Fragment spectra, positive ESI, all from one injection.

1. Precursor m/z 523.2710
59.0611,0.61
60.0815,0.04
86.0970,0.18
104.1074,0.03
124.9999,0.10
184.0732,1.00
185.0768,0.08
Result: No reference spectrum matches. Formula: undetermined. Low-mass fragments fit 86.0970 C5H12N+, 59.0611 C2H7N2+. It comes off at 1.4 min.

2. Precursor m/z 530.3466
69.0706,0.04 C5H9+
81.0705,0.04 C6H9+
85.0653,0.11 C5H9O+
91.0547,0.10 C7H7+
111.0807,0.08 C7H11O+
127.0754,0.07 C7H11O2+
133.1012,1.00 C10H13+
134.1046,0.08
149.0960,0.25 C10H13O+
153.0908,0.08 C9H13O2+
171.1014,0.16 C9H15O3+
189.1120,0.19 C9H17O4+
337.2007,0.08 C19H29O5+
485.2896,0.14 C29H41O6+ (C2H7N lost)
Result: C31H48NO6+; most likely C31H44O6 as [M+NH4]+. No structure assigned. Class: Benzene and substituted derivatives. Estimated probability 0.89. It comes off at 1.5 min.

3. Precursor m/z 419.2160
57.0708,0.13 C4H9+
59.0612,0.86
69.0706,0.04 C5H9+
71.0862,0.13 C5H11+
81.0704,0.04 C6H9+
83.0861,0.04 C6H11+
85.1017,0.04 C6H13+
95.0858,0.12 C7H11+
109.1016,0.04 C8H13+
148.9973,0.55 C2H7NaO4P+
149.0233,0.04 C8H5O3+
271.2262,0.22 C16H31O3+
272.2303,0.04
419.2175,1.00 C18H37NaO7P+ (precursor)
Result: Ion formula probably C18H37NaO7P+. Estimated probability 0.57. It comes off at 1.5 min.
Candidates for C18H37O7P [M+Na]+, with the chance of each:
  CCCCCCCCCCCCC(=O)OCC(O)COP(=O)(OC)OC (in silico): 15%
  other: 85%

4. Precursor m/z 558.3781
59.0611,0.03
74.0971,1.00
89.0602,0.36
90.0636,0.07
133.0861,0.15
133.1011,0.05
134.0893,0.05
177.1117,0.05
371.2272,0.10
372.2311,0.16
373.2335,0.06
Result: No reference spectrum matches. Formula: undetermined. Low-mass fragments fit 89.0602 C4H9O2+, 74.0971 C4H12N+. It comes off at 1.5 min.

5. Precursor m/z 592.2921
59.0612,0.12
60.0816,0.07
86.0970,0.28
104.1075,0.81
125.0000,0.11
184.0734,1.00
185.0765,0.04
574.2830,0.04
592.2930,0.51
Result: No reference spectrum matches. Formula: undetermined. Low-mass fragments fit 104.1075 C5H14NO+, 86.0970 C5H12N+, 60.0816 C3H10N+, 59.0612 C2H7N2+. It comes off at 1.6 min.

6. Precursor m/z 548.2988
59.0611,0.04
86.0970,0.04
119.0857,1.00 C9H11+
120.0890,0.05
133.0649,0.13 C9H9O+
184.0733,0.18
263.1276,0.05 C15H19O4+
531.2742,0.08 C33H39O6+ (NH3 lost)
Result: Ion formula probably C33H42NO6+. Estimated probability 0.57. It comes off at 1.6 min.

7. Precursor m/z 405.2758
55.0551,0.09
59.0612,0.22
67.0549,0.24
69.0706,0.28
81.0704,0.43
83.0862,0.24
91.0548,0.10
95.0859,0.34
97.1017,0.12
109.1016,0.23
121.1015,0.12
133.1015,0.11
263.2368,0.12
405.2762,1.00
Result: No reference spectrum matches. Ranked ion formulas (unconfirmed): C23H37N2O4+ (100% of fragment height); C28H37O2+ (94% of fragment height). Low-mass fragments fit 133.1015 C10H13+, 121.1015 C9H13+, 109.1016 C8H13+, 97.1017 C7H13+, 95.0859 C7H11+, 91.0548 C7H7+, 83.0862 C6H11+, 81.0704 C6H9+, 69.0706 C5H9+, 67.0549 C5H7+, 59.0612 C2H7N2+, 55.0551 C4H7+. It comes off at 1.8 min.

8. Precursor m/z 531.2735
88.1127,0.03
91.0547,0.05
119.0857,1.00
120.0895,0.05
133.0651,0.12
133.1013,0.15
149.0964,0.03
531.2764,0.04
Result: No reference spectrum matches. Ranked ion formulas (unconfirmed): C25H43N2O8S+ (97% of fragment height). Low-mass fragments fit 133.1013 C10H13+, 119.0857 C9H11+. It comes off at 1.9 min.

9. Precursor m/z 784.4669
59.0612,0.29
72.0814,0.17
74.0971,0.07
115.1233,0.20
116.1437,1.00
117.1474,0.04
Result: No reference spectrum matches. Formula: undetermined. Low-mass fragments fit 116.1437 C7H18N+, 115.1233 C6H15N2+, 74.0971 C4H12N+, 72.0814 C4H10N+, 59.0612 C2H7N2+. It comes off at 2.0 min.

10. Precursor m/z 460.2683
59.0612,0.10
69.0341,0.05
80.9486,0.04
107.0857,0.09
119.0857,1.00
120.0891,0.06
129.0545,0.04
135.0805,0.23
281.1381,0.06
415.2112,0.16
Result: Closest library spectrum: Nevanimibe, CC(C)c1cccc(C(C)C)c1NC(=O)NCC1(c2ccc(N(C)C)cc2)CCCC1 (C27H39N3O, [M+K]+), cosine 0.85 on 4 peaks; too weak to name it. Formula: undetermined. Neutral losses: C2H7N to 415.2112. Low-mass fragments fit 119.0857 C9H11+, 107.0857 C8H11+, 59.0612 C2H7N2+. It comes off at 2.0 min.

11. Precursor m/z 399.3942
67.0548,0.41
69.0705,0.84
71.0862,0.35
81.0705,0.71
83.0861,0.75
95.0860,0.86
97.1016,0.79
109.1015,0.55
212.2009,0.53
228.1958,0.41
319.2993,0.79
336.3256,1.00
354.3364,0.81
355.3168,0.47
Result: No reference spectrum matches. Ranked ion formulas (unconfirmed): C24H51N2O2+ (86% of fragment height). Neutral losses: C2H7N to 354.3364. Low-mass fragments fit 109.1015 C8H13+, 97.1016 C7H13+, 95.0860 C7H11+, 83.0861 C6H11+, 81.0705 C6H9+, 71.0862 C5H11+, 69.0705 C5H9+, 67.0548 C5H7+. It comes off at 2.1 min.

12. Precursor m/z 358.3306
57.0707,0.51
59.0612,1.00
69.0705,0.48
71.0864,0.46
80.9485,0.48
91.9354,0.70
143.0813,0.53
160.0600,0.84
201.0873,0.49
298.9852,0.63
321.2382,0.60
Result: Ion formula probably C21H44NO3+. Some main peaks are unassigned, so the spectrum may be mixed. It comes off at 2.3 min.

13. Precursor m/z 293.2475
67.0550,0.74 C5H7+
69.0706,0.08 C5H9+
79.0549,0.13 C6H7+
81.0705,1.00 C6H9+
93.0702,0.14 C7H9+
95.0860,0.83 C7H11+
107.0861,0.09 C8H11+
109.1015,0.35 C8H13+
121.1017,0.09 C9H13+
123.1170,0.18 C9H15+
132.0658,0.44
137.1327,0.14 C10H17+
160.0604,0.66
293.2472,0.20 C19H33O2+ (precursor)
Result: Tentatively the lipid FA 18:3 methyl ester (C19H32O2, [M+H]+). Estimated probability 0.82. It comes off at 2.4 min.

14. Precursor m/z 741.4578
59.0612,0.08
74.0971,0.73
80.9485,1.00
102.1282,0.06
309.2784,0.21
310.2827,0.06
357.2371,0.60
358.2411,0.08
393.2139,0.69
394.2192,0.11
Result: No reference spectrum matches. Formula: undetermined. Low-mass fragments fit 102.1282 C6H16N+, 74.0971 C4H12N+, 59.0612 C2H7N2+. It comes off at 2.4 min.

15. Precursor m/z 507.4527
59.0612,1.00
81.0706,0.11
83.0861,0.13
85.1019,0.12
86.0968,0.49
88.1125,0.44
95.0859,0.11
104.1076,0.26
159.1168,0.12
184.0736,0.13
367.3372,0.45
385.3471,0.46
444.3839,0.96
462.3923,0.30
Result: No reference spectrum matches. Ranked ion formulas (unconfirmed): C31H59N2O3+ (70% of fragment height). Low-mass fragments fit 159.1168 C12H15+, 104.1076 C5H14NO+, 95.0859 C7H11+, 88.1125 C5H14N+, 86.0968 C5H12N+, 85.1019 C6H13+, 83.0861 C6H11+, 81.0706 C6H9+, 59.0612 C2H7N2+. It comes off at 2.5 min.

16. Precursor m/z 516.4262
57.0706,0.55 C4H9+
59.0612,1.00
71.0863,0.46 C5H11+
74.0970,0.09
85.1017,0.37 C6H13+
88.1126,0.28
91.9295,0.12
101.0597,0.11 C5H9O2+
102.1281,0.82
111.0447,0.13 C6H7O2+
127.1118,0.11 C8H15O+
129.0553,0.27 C6H9O3+
327.2527,0.19 C19H35O4+
355.2848,0.40 C21H39O4+
Result: Composition C29H58NO6+; not identified further. Estimated probability 0.96. It comes off at 2.6 min.

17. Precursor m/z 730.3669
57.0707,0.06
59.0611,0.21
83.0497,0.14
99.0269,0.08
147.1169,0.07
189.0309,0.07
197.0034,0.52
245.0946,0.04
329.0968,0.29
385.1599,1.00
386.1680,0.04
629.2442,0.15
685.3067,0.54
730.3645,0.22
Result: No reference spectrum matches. Formula: undetermined. Low-mass fragments fit 147.1169 C11H15+, 83.0497 C5H7O+, 59.0611 C2H7N2+, 57.0707 C4H9+. It comes off at 2.8 min.

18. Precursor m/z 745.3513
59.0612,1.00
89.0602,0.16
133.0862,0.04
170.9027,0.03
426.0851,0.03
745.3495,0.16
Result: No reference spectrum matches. Formula: undetermined. Low-mass fragments fit 89.0602 C4H9O2+, 59.0612 C2H7N2+. It comes off at 2.9 min.

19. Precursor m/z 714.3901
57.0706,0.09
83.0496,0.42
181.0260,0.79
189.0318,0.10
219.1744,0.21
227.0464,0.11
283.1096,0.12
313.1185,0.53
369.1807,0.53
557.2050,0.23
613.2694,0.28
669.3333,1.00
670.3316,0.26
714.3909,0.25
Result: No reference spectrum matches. Formula: undetermined. Neutral losses: C2H7N to 669.3333. Low-mass fragments fit 57.0706 C4H9+. It comes off at 2.9 min.

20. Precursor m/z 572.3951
59.0612,0.54
74.0970,0.08
88.1126,0.29
91.9371,0.06
102.1282,0.09
105.0703,0.07 C8H9+
116.1433,0.08
127.0758,0.07 C7H11O2+
133.1015,1.00 C10H13+
153.0911,0.11 C9H13O2+
153.1442,0.06
213.1502,0.10 C12H21O3+
231.1596,0.09 C12H23O4+
383.3149,0.08 C23H43O4+
Result: Ion formula probably C34H54NO6+. Estimated probability 0.82. It comes off at 3.0 min.

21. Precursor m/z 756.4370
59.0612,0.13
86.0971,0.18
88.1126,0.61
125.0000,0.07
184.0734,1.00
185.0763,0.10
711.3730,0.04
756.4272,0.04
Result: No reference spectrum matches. Formula: undetermined. Low-mass fragments fit 88.1126 C5H14N+, 86.0971 C5H12N+, 59.0612 C2H7N2+. It comes off at 3.0 min.

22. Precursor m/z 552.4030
59.0612,0.15
60.0815,0.07 C3H10N+
86.0970,0.26 C5H12N+
88.1126,0.05 C5H14N+
104.1074,0.69 C5H14NO+
124.9999,0.10 C2H6O4P+
184.0734,1.00
552.4023,0.44 C28H59NO7P+ (precursor)
Result: C28H59NO7P+; most likely C28H58NO7P as [M+H]+. No structure assigned. Estimated probability 0.98. It comes off at 3.1 min.

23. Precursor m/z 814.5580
59.0612,0.04
67.0550,0.04 C5H7+
71.0736,0.06
81.0706,0.05 C6H9+
86.0970,0.49 C5H12N+
95.0862,0.05 C7H11+
124.9998,0.07
146.9817,0.17 C2H5NaO4P+
184.0733,0.58
631.4906,1.00
632.4935,0.27
755.4823,0.29 C39H73NaO10P+ (C3H9N lost)
756.4814,0.09 C38H72NNaO10P+ (C4H10 lost)
814.5569,0.70 C42H82NNaO10P+ (precursor)
Result: Likely the lipid PC 34:1;O2 (C42H82NO10P, [M+Na]+). Estimated probability 0.78. It comes off at 3.3 min.

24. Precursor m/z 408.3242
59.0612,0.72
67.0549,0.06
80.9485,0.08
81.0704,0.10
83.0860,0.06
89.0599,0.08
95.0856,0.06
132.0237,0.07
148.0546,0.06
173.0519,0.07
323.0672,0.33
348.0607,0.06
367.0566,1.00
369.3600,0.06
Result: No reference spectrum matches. Formula: undetermined. Low-mass fragments fit 95.0856 C7H11+, 89.0599 C4H9O2+, 83.0860 C6H11+, 81.0704 C6H9+, 67.0549 C5H7+, 59.0612 C2H7N2+. It comes off at 3.3 min.

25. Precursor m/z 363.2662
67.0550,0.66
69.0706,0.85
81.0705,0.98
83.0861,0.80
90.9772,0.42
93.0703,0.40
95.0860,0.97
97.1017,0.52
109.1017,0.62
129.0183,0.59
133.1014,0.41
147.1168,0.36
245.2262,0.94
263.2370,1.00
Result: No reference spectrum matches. Ranked ion formulas (unconfirmed): C19H40O4P+ (92% of fragment height); C26H35O+ (87% of fragment height). If right, neutral C19H39O4P, [M+H]+. Assuming C19H40O4P+: assigned ions: 263.2370 C18H31O+, 245.2262 C18H29+, 147.1168 C11H15+, 133.1014 C10H13+, 109.1017 C8H13+, 97.1017 C7H13+, 95.0860 C7H11+, 93.0703 C7H9+, 83.0861 C6H11+, 81.0705 C6H9+, 69.0706 C5H9+, 67.0550 C5H7+. It comes off at 3.4 min.

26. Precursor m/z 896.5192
71.0736,0.05
86.0970,0.40 C5H12N+
124.9997,0.13
146.9820,0.08 C2H5NaO4P+
184.0733,1.00
677.4739,0.41
678.4789,0.12
713.4411,0.09
837.4391,0.15
838.5671,0.13
896.5115,0.39
Result: Ion formula probably C45H80NNaO13P+. This ion alone may not settle the call. Estimated probability 0.53. It comes off at 3.4 min.

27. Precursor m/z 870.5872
86.0970,0.22 C5H12N+
104.1074,0.04
124.9997,0.11 C2H6O4P+
184.0733,1.00
870.5964,0.14 C47H85NO11P+ (precursor)
Result: Ion formula probably C47H85NO11P+. This ion alone may not settle the call. Estimated probability 0.53. It comes off at 3.4 min.

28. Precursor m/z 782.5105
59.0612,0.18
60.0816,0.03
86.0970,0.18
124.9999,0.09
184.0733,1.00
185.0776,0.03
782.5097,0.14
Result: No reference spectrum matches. Formula: undetermined. Low-mass fragments fit 86.0970 C5H12N+, 59.0612 C2H7N2+. It comes off at 3.6 min.

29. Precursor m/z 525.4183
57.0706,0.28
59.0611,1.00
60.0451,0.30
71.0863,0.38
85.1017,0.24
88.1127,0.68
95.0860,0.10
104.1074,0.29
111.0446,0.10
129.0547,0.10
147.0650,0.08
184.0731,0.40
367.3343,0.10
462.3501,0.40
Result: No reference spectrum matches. Formula: undetermined. Low-mass fragments fit 104.1074 C5H14NO+, 95.0860 C7H11+, 88.1127 C5H14N+, 85.1017 C6H13+, 71.0863 C5H11+, 60.0451 C2H6NO+, 59.0611 C2H7N2+, 57.0706 C4H9+. It comes off at 3.7 min.

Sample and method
Organism or sample type: Homo sapiens
Study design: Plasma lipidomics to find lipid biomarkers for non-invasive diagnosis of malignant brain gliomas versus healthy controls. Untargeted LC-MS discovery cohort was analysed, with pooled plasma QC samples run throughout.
Extract: chloroform/methanol (2:1)
Material: plasma
Dataset: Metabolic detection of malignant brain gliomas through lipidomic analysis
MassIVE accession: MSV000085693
